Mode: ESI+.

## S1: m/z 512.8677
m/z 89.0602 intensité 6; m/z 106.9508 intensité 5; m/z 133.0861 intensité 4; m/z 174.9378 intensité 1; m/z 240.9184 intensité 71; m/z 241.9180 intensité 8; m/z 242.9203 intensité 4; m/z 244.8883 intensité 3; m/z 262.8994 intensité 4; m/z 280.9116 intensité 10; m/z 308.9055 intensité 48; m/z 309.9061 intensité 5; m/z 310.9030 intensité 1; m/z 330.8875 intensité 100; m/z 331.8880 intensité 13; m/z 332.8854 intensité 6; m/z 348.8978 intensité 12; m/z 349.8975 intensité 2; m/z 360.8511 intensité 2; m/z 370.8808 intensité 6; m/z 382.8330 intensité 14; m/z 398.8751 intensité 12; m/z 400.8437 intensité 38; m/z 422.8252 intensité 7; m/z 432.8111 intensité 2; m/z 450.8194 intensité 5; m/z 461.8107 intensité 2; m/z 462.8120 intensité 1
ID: Reads as inorganic or metal-containing ion. tR 13.5 min.

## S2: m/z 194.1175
m/z 58.0659 intensité 12 "C3H8N+"; m/z 59.0500 intensité 4 "C3H7O+"; m/z 89.0603 intensité 6; m/z 133.0650 intensité 8 "C9H9O+"; m/z 133.0860 intensité 2; m/z 134.0681 intensité 1; m/z 135.0441 intensité 18 "C8H7O2+"; m/z 136.0478 intensité 2; m/z 149.0598 intensité 1; m/z 192.1121 intensité 1; m/z 192.1383 intensité 20; m/z 194.1175 intensité 100 "C11H16NO2+ precursor"
ID: Ion C11H16NO2+, likely [M+H]+ of C11H15NO2; structure open. tR 13.5 min.
Ranked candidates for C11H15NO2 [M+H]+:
  3,4-Methylenedioxy-N-methylamphetamine (MDMA), CNC(C)Cc1ccc2c(c1)OCO2 0.26
  1,3-Benzodioxolylbutanamine, CCC(N)Cc1ccc2c(c1)OCO2 0.04
  none of these 0.70

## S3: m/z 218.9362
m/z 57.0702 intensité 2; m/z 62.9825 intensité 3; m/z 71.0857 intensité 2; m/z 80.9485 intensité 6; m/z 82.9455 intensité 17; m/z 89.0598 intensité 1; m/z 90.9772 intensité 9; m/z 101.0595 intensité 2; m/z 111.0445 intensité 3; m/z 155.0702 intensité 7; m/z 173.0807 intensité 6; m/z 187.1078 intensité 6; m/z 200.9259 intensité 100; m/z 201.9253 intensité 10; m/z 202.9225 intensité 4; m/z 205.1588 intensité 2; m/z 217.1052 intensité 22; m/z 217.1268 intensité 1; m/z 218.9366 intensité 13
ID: Reads as inorganic or metal-containing ion. tR 13.5 min.

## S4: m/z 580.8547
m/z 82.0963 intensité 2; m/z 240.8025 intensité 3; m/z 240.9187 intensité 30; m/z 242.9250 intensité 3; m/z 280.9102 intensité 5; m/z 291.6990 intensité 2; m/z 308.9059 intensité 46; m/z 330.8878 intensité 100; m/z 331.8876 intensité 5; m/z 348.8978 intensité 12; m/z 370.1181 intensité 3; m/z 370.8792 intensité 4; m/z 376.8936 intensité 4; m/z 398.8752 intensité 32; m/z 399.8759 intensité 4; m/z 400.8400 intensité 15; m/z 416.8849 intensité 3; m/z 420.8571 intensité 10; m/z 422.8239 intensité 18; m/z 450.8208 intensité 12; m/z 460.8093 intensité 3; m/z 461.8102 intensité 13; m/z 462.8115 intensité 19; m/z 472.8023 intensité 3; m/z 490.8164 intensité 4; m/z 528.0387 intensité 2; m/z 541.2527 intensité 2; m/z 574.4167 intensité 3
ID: Reads as inorganic or metal-containing ion. tR 13.5 min.

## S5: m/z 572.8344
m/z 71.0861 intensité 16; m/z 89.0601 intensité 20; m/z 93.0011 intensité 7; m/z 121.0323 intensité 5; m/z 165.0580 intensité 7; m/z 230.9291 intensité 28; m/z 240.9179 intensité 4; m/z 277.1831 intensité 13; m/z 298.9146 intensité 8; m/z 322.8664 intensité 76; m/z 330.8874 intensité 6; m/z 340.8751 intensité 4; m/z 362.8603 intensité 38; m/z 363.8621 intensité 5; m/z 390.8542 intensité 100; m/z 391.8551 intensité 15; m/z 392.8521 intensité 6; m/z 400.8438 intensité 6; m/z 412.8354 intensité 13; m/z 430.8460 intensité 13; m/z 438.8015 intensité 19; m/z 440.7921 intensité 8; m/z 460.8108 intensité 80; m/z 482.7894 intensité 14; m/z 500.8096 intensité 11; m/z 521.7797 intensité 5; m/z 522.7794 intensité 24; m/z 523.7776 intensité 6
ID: Reads as inorganic or metal-containing ion. tR 13.5 min.

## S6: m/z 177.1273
m/z 58.0659 intensité 1; m/z 59.0499 intensité 24 "C3H7O+"; m/z 79.0661 intensité 1; m/z 88.0221 intensité 10; m/z 91.0547 intensité 2 "C7H7+"; m/z 91.0856 intensité 1; m/z 98.9846 intensité 31; m/z 117.0702 intensité 1; m/z 119.0492 intensité 6 "C8H7O+"; m/z 119.0857 intensité 7 "C9H11+"; m/z 121.0649 intensité 4 "C8H9O+"; m/z 131.0860 intensité 1; m/z 149.0237 intensité 7; m/z 149.0962 intensité 3 "C10H13O+"; m/z 159.1174 intensité 8 "C12H15+"; m/z 160.1198 intensité 1; m/z 161.0961 intensité 13 "C11H13O+"; m/z 177.1274 intensité 100 "C12H17O+ precursor"
ID: Ion C12H17O+, likely [M+H]+ of C12H16O; structure open. tR 13.5 min.

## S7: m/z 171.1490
m/z 72.0451 intensité 19 "C3H6NO+"; m/z 83.0862 intensité 4 "C6H11+"; m/z 89.0715 intensité 41 "C3H9N2O+"; m/z 90.0744 intensité 1; m/z 93.0704 intensité 1; m/z 95.0860 intensité 1; m/z 107.0856 intensité 1; m/z 109.1016 intensité 1; m/z 111.0807 intensité 1; m/z 142.1502 intensité 1; m/z 153.0908 intensité 3; m/z 171.1492 intensité 100 "C9H19N2O+ precursor"
ID: Tentatively 3-Cyclohexyl-1,1-dimethylurea, CN(C)C(=O)NC1CCCCC1 (C9H18N2O, [M+H]+). tR 13.6 min.
Ranked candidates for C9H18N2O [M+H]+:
  3-Cyclohexyl-1,1-dimethylurea, CN(C)C(=O)NC1CCCCC1 0.66
  none of these 0.34

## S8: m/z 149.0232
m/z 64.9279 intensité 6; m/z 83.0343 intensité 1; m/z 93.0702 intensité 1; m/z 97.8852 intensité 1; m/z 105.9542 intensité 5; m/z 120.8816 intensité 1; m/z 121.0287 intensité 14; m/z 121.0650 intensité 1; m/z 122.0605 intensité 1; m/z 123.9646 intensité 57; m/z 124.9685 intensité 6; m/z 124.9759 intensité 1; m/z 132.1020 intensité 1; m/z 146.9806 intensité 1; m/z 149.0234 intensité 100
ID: Best ion formula, uncertain: C8H5O3+. Possibly formed in the source. tR 13.6 min.

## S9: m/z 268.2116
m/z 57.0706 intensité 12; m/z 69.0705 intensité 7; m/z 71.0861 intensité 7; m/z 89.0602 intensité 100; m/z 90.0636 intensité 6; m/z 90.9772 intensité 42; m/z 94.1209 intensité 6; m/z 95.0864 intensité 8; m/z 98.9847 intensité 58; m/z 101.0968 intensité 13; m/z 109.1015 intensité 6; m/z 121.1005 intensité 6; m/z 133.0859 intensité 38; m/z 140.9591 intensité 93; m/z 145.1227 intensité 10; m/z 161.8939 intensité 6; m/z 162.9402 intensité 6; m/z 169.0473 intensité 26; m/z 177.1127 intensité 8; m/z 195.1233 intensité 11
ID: Likely Tetraethyleneglycol monobutyl ether, CCCCOCCOCCOCCOCCO or a close isomer (C12H26O5, [M+NH4]+). tR 13.6 min.

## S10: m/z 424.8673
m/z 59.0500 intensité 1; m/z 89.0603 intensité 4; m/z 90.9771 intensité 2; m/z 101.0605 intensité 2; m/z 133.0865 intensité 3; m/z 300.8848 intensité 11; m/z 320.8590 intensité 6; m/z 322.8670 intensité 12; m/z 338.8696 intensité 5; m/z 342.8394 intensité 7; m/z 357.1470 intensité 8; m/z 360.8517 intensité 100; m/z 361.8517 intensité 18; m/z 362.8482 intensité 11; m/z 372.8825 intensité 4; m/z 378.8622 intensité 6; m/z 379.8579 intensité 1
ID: Reads as inorganic or metal-containing ion. tR 13.7 min.

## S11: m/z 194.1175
m/z 58.0659 intensité 11 "C3H8N+"; m/z 59.0499 intensité 4 "C3H7O+"; m/z 89.0602 intensité 7; m/z 105.0704 intensité 1 "C8H9+"; m/z 133.0650 intensité 8 "C9H9O+"; m/z 133.0860 intensité 2; m/z 134.0680 intensité 1; m/z 135.0441 intensité 19 "C8H7O2+"; m/z 135.1165 intensité 1; m/z 136.0475 intensité 2; m/z 149.0597 intensité 1; m/z 192.1384 intensité 19; m/z 194.1173 intensité 100 "C11H16NO2+ precursor"
ID: Ion C11H16NO2+, likely [M+H]+ of C11H15NO2; structure open. tR 13.7 min.
Ranked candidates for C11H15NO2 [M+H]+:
  3,4-Methylenedioxy-N-methylamphetamine (MDMA), CNC(C)Cc1ccc2c(c1)OCO2 0.30
  1,3-Benzodioxolylbutanamine, CCC(N)Cc1ccc2c(c1)OCO2 0.08
  CNC(C)Cc1cccc(C(=O)O)c1 (in silico) 0.03
  none of these 0.59

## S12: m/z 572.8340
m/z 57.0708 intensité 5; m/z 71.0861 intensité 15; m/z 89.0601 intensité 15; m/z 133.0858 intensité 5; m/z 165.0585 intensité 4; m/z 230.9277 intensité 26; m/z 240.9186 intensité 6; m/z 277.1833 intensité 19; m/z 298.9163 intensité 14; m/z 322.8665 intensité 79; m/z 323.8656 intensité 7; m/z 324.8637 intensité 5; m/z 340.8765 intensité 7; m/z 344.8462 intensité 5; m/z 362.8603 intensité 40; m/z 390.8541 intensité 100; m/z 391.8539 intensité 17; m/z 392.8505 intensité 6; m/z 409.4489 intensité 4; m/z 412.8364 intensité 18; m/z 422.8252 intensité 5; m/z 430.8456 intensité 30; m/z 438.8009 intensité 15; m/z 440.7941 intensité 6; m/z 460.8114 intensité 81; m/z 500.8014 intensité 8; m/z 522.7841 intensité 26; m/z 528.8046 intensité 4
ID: Reads as inorganic or metal-containing ion. tR 13.7 min.

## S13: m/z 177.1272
m/z 58.0658 intensité 1; m/z 59.0499 intensité 24 "C3H7O+"; m/z 84.9574 intensité 1; m/z 88.0221 intensité 10; m/z 91.0546 intensité 1 "C7H7+"; m/z 98.9846 intensité 22; m/z 117.0703 intensité 1 "C9H9+"; m/z 119.0493 intensité 5 "C8H7O+"; m/z 119.0859 intensité 7 "C9H11+"; m/z 121.0650 intensité 4 "C8H9O+"; m/z 131.0853 intensité 2 "C10H11+"; m/z 149.0234 intensité 5; m/z 149.0966 intensité 3 "C10H13O+"; m/z 150.0271 intensité 1; m/z 159.1168 intensité 7 "C12H15+"; m/z 161.0963 intensité 9 "C11H13O+"; m/z 175.1479 intensité 1; m/z 177.1274 intensité 100 "C12H17O+ precursor"
ID: Ion C12H17O+, likely [M+H]+ of C12H16O; structure open. tR 13.8 min.

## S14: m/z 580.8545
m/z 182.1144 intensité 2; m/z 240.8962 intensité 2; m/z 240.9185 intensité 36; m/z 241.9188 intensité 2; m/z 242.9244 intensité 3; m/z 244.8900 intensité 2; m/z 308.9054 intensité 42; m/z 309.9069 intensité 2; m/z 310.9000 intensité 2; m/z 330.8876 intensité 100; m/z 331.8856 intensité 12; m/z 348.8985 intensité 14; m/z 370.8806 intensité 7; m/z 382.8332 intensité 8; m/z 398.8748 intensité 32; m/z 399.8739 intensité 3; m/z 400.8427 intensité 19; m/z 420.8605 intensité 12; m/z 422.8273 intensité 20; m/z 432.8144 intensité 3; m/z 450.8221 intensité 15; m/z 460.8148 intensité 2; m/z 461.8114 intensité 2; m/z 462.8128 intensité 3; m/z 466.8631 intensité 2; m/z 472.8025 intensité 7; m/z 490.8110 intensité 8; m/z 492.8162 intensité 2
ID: Reads as inorganic or metal-containing ion. tR 13.8 min.

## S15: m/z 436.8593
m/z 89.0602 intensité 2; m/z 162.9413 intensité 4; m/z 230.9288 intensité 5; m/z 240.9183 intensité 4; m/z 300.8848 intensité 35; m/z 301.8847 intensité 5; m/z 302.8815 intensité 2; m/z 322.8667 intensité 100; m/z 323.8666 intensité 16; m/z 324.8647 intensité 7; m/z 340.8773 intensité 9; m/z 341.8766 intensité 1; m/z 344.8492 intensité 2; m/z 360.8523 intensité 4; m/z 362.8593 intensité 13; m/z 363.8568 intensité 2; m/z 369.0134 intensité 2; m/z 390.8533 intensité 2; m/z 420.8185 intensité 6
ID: Reads as inorganic or metal-containing ion. tR 13.8 min.

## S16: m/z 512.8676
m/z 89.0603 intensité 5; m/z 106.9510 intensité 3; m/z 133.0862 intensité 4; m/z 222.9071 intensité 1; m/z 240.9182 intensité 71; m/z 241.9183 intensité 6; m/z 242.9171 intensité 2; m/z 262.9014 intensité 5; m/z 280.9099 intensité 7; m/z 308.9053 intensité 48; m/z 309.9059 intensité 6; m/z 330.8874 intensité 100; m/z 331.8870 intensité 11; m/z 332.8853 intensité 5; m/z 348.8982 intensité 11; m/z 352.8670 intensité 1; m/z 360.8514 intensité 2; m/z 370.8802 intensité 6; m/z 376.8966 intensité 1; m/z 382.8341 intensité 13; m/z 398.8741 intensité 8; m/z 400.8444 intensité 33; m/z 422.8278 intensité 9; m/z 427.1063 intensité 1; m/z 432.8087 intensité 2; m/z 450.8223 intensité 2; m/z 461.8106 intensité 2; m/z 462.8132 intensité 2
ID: Reads as inorganic or metal-containing ion. tR 13.8 min.

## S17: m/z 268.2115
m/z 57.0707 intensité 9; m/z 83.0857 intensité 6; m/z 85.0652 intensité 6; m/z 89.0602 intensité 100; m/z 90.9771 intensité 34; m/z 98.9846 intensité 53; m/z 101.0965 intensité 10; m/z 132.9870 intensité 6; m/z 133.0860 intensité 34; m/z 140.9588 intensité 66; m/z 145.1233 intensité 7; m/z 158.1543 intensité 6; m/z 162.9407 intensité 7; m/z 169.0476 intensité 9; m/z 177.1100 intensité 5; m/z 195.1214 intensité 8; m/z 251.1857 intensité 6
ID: Likely Tetraethyleneglycol monobutyl ether, CCCCOCCOCCOCCOCCO or a close isomer (C12H26O5, [M+NH4]+). tR 13.8 min.

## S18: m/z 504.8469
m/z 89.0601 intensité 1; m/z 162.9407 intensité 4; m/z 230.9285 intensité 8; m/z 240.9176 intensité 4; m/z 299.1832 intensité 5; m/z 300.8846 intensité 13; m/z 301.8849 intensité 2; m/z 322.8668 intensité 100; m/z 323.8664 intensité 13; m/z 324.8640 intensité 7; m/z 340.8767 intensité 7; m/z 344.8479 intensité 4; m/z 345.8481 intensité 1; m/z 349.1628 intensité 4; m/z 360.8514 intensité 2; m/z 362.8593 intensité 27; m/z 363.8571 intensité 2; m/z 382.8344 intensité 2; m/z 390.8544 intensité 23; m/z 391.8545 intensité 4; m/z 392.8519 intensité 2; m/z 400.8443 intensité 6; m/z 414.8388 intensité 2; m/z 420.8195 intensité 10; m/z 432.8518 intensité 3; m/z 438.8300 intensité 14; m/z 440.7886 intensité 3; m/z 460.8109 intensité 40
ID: Reads as inorganic or metal-containing ion. tR 13.8 min.

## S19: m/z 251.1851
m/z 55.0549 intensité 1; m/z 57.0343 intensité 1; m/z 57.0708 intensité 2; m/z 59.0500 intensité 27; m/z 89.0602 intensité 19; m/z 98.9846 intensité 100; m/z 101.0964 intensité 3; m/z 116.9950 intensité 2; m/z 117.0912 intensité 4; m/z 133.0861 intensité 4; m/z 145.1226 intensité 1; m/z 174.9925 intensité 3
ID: Ion formula C12H27O5+; adduct and structure open. Some main peaks are unassigned, so the spectrum may be mixed. tR 13.9 min.

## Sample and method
Source: Thalassiosira weissflogii
Instrument: Q Exactive Plus
Treatment: hydrogen peroxide hydrolysis (3% H2O2, 50 C, 8 h)
Material: mannose-rich polymer (slime)
Project: Cut slime Mannose partlial hydrolysis 1-10dilution LC-MS HILIC Orbitrap pos+neg MSMStop5
Repository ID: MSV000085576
